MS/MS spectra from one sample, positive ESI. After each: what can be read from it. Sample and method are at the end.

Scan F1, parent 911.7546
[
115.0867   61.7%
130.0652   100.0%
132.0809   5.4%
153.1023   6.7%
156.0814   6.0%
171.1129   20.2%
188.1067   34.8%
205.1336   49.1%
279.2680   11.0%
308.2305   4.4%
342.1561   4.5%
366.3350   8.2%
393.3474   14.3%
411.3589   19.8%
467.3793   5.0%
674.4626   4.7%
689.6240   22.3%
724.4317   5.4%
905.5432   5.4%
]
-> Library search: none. Formula: undetermined. By mass alone: 171.1129 C8H15N2O2+, 156.0814 C11H10N+, 153.1023 C8H13N2O+, 132.0809 C9H10N+, 130.0652 C9H8N+, 115.0867 C5H11N2O+. Retention time: 743 s.

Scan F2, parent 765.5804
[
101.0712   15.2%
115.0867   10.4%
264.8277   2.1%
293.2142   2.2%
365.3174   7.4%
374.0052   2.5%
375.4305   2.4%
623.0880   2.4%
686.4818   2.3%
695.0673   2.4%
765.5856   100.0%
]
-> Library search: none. Formula: undetermined. By mass alone: 115.0867 C5H11N2O+, 101.0712 C4H9N2O+. Retention time: 746 s.

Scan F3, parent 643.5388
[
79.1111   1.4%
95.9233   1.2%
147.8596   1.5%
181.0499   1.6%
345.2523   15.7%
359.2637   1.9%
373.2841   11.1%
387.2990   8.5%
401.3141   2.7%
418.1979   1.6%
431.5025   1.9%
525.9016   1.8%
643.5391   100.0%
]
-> Tentative composition C38H72N2NaO4+. Another ion of the same compound would help confirm this. (p = 0.84). Retention time: 756 s.
Annotated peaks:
  m/z 181.0499 C9H9O4+
  m/z 345.2523 C19H34N2NaO2+
  m/z 373.2841 C21H38N2NaO2+
  m/z 387.2990 C22H40N2NaO2+
  m/z 401.3141 C23H42N2NaO2+
  m/z 643.5391 C38H72N2NaO4+ (precursor)

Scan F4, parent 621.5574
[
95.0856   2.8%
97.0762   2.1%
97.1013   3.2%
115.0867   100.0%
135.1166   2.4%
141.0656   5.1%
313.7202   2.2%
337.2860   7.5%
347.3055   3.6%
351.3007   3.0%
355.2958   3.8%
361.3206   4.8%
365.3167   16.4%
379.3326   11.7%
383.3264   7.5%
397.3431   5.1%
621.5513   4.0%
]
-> Tentatively CCCCCCCCCCCCCCCC(=O)OC(CCCCCCCCCCCCCC)CC(=O)NC(CCCN)C(=O)O or a related isomer (C38H74N2O5, [M+H-H2O]+). Class: Carboxylic acids and derivatives. (p = 0.60). Retention time: 760 s.
Possible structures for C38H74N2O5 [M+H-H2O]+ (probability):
  CCCCCCCCCCCCCCCC(=O)OC(CCCCCCCCCCCCCC)CC(=O)NC(CCCN)C(=O)O 0.60
  none of these 0.40
Annotated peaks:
  m/z 115.0867 C5H11N2O+
  m/z 141.0656 C6H9N2O2+
  m/z 337.2860 C20H37N2O2+
  m/z 361.3206 C23H41N2O+
  m/z 365.3167 C22H41N2O2+
  m/z 379.3326 C23H43N2O2+
  m/z 383.3264 C22H43N2O3+
  m/z 397.3431 C23H45N2O3+
  m/z 621.5513 C38H73N2O4+ (precursor)

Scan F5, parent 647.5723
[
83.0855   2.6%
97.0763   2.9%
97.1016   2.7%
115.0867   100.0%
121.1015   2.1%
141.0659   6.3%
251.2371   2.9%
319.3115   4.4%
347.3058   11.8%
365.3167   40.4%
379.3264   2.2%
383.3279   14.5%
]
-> Tentative composition C40H75N2O4+. (p = 0.58). Retention time: 770 s.
Annotated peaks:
  m/z 115.0867 C5H11N2O+
  m/z 141.0659 C6H9N2O2+
  m/z 319.3115 C21H39N2+
  m/z 347.3058 C22H39N2O+
  m/z 365.3167 C22H41N2O2+
  m/z 383.3279 C22H43N2O3+

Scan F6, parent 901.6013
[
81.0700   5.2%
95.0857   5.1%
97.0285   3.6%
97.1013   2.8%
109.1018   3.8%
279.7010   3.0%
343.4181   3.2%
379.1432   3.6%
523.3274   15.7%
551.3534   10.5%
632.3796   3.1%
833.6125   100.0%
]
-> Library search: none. Formula: undetermined. By mass alone: 95.0857 C7H11+, 81.0700 C6H9+. Retention time: 775 s.

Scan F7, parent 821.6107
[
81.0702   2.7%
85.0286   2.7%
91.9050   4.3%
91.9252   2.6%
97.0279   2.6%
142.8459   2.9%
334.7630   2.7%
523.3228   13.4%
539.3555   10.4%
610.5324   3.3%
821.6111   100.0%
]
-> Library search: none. Formula: undetermined. By mass alone: 85.0286 C4H5O2+, 81.0702 C6H9+. Retention time: 810 s.

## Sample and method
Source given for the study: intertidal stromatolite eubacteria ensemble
Acquired on: Q Exactive
Preparation in this study: Stromatolite extracts and Combiflash C18 fractions analysed by LC-MS/MS on a Q Exactive.
Setting: intertidal pool
Dataset: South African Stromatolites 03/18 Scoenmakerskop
